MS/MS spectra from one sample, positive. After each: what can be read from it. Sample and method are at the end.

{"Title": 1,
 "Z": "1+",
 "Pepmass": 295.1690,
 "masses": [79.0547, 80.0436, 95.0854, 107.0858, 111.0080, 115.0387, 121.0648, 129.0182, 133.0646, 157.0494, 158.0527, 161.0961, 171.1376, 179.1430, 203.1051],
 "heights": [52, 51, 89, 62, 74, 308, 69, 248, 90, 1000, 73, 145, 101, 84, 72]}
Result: Ion formula probably C20H23O2+. Another ion of the same compound would help confirm this. Much of the strong signal is not assigned to this ion. It comes off at 672 s.

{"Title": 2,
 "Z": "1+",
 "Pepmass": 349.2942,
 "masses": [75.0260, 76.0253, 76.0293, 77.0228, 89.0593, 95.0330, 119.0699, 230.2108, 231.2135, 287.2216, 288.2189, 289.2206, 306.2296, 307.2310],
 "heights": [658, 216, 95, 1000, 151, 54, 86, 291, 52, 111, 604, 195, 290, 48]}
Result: Low-mass fragments fit 119.0699 C5H11O3+, 89.0593 C4H9O2+, 77.0228 C2H5O3+. No formula scored well. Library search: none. It comes off at 672 s.

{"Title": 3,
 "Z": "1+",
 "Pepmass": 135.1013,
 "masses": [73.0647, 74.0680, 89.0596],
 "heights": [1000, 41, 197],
 "ann": ["C4H9O+ (loss of C2H6O2)", "", "C4H9O2+ (loss of C2H6O)"]}
Result: Likely 2-(2-Ethoxyethoxy)ethanol, CCOCCOCCO (C6H14O3, [M+H]+). Likely class: Organooxygen compounds. Confidence 0.80. It comes off at 674 s.
Ranked candidates for C6H14O3 [M+H]+: 2-(2-Ethoxyethoxy)ethanol, CCOCCOCCO, p=0.80; none of these, p=0.20

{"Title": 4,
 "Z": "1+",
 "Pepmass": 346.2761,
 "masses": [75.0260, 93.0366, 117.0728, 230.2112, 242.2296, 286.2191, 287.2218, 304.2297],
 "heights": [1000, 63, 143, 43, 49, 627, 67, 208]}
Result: Mass differences fit C3H6 to 304.2297. Ranked ion formulas (unconfirmed): C19H40NO2S+ (82% of fragment height). The first would be C19H39NO2S as [M+H]+. Assuming C19H40NO2S+: peaks explained: 304.2297 C16H34NO2S+, 286.2191 C16H32NOS+, 230.2112 C13H28NO2+, 117.0728 C6H13S+, 93.0366 C3H9OS+, 75.0260 C3H7S+. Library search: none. It comes off at 675 s.

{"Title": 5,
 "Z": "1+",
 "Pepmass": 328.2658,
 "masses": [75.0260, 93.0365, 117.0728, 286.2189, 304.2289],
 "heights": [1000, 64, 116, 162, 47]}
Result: Mass differences fit C3H6 to 286.2189. Ranked ion formulas (unconfirmed): C19H38NOS+ (74% of fragment height). The first would be C19H37NOS as [M+H]+. Assuming C19H38NOS+: assigned ions: 286.2189 C16H32NOS+, 117.0728 C6H13S+, 93.0365 C3H9OS+, 75.0260 C3H7S+. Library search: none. It comes off at 676 s.

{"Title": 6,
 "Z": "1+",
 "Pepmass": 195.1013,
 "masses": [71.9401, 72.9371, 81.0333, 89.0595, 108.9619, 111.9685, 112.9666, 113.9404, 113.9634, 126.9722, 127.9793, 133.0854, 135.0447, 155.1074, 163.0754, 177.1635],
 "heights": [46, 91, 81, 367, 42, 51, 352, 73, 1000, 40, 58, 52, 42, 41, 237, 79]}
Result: Likely formula C11H14O3 ([M+H]+, ion C11H15O3+). Much of the strong signal is not assigned to this ion. It comes off at 678 s.

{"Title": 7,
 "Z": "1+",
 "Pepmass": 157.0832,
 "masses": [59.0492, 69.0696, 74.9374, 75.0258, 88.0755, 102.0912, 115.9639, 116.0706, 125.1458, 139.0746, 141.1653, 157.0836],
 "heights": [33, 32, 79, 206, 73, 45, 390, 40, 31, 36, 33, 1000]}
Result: Low-mass fragments fit 116.0706 C5H10NO2+, 88.0755 C4H10NO+, 59.0492 C3H7O+. No formula scored well. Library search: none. It comes off at 681 s.

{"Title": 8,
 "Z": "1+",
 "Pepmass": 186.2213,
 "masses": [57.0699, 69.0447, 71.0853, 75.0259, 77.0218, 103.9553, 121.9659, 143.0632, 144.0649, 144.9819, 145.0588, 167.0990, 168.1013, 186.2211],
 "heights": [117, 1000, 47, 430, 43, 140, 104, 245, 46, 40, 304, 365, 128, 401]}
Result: Ion formula probably C12H28N+. The call may need more than this one scan. Much of the strong signal is not assigned to this ion. It comes off at 683 s.

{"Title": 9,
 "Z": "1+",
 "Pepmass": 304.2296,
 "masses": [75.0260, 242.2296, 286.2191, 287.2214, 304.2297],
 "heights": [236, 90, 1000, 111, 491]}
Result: Mass differences fit H2O to 286.2191. Ranked ion formulas (unconfirmed): C16H34NO2S+ (77% of fragment height). The first would be C16H33NO2S as [M+H]+. Assuming C16H34NO2S+: peaks explained: 286.2191 C16H32NOS+, 75.0260 C3H7S+. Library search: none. It comes off at 683 s.

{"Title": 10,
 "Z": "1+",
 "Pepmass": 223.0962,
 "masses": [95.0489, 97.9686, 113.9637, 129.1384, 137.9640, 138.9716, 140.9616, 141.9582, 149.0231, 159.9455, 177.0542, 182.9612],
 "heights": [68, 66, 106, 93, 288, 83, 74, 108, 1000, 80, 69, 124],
 "ann": ["C6H7O+", "", "", "", "", "", "", "", "C8H5O3+ (loss of C4H10O)", "", "C10H9O3+ (loss of C2H6O)", ""]}
Result: [M+H]+ of C12H14O4; best candidate, uncertain: Diethyl phthalate, CCOC(=O)c1ccccc1C(=O)OCC. Likely class: Benzene and substituted derivatives. Confidence 0.61. It comes off at 684 s.
Ranked candidates for C12H14O4 [M+H]+: Diethyl phthalate, CCOC(=O)c1ccccc1C(=O)OCC, p=0.61; none of these, p=0.39

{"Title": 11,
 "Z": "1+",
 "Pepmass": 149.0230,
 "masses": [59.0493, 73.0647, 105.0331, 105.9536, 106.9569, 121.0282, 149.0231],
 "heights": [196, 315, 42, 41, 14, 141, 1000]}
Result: The ion is C8H5O3+. A better scan would help confirm this. It comes off at 685 s.

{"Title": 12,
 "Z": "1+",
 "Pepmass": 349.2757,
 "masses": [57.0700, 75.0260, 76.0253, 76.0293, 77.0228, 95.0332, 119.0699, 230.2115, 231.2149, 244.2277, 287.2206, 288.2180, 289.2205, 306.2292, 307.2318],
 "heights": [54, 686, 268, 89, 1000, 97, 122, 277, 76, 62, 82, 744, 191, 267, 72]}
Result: Low-mass fragments fit 119.0699 C5H11O3+, 77.0228 C2H5O3+, 57.0700 C4H9+. No formula scored well. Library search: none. It comes off at 689 s.

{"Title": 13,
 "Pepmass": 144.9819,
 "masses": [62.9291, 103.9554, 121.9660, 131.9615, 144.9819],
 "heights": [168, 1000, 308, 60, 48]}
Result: Reads as inorganic or metal-containing ion. Confidence 0.80. It comes off at 692 s.

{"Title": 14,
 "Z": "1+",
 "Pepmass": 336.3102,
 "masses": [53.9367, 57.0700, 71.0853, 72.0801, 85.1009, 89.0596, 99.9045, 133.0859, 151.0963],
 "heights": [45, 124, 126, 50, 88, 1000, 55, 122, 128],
 "ann": ["", "C4H9+", "C5H11+", "", "C6H13+", "", "", "", "C6H15O4+"]}
Result: Likely Triethylene Glycol Monododecyl Ether, CCCCCCCCCCCCOCCOCCOCCO or a close isomer (C18H38O4, [M+NH4]+). Likely class: Organooxygen compounds. Confidence 0.76. It comes off at 694 s.
Ranked candidates for C18H38O4 [M+NH4]+: Triethylene Glycol Monododecyl Ether, CCCCCCCCCCCCOCCOCCOCCO, p=0.76; 2-[2-[2-(10-methylundecoxy)ethoxy]ethoxy]ethanol, CC(C)CCCCCCCCCOCCOCCOCCO, p=0.03; none of these, p=0.21

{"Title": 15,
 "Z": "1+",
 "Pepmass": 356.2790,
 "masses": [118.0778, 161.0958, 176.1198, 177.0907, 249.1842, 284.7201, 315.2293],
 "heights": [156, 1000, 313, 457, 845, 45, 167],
 "ann": ["C9H10+•", "C11H13O+", "C12H16O+•", "C11H13O2+", "", "", ""]}
Result: [M+NH4]+ of C20H34O4; best candidate, uncertain: 1,4-bis(2-tert-butylperoxypropan-2-yl)benzene, CC(C)(C)OOC(C)(C)c1ccc(C(C)(C)OOC(C)(C)C)cc1. Confidence 0.56. It comes off at 695 s.
Ranked candidates for C20H34O4 [M+NH4]+: 1,4-bis(2-tert-butylperoxypropan-2-yl)benzene, CC(C)(C)OOC(C)(C)c1ccc(C(C)(C)OOC(C)(C)C)cc1, p=0.56; none of these, p=0.44

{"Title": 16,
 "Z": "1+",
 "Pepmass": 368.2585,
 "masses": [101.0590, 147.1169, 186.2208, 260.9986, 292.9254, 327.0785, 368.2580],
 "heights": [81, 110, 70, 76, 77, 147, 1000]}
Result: Ion formula probably C24H34NO2+. A better scan would help confirm this. It comes off at 699 s.

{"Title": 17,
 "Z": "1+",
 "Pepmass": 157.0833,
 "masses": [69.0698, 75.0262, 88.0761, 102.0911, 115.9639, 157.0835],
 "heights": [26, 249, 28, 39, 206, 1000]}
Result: The ion is C6H14NaO3+. Another ion of the same compound would help confirm this. It comes off at 702 s.

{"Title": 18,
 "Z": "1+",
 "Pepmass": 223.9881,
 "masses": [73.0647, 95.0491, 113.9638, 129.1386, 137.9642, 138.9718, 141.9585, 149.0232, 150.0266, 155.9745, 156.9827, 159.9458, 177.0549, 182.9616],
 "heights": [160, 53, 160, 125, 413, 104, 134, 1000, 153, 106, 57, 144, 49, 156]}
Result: Reads as inorganic or metal-containing ion. Confidence 0.80. It comes off at 703 s.

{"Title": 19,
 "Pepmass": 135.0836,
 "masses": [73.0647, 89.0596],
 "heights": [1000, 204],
 "ann": ["C4H9O+ (loss of C2H6S)", ""]}
Result: Likely formula C6H14OS ([M+H]+, ion C6H15OS+). Confidence 0.77. It comes off at 703 s.

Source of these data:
The study covers: Aspergillaceae sp., Meruliaceae sp.
Acquired on: Q Exactive Plus
Sample: method: reverse phase LC-MS/MS, Q Exactive Plus; extract: ethanol swab extract; material: surface swab of wetted wood coupon (microbial growth)
Project: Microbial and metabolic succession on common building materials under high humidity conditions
Keywords: metabolomics, built environment, wood
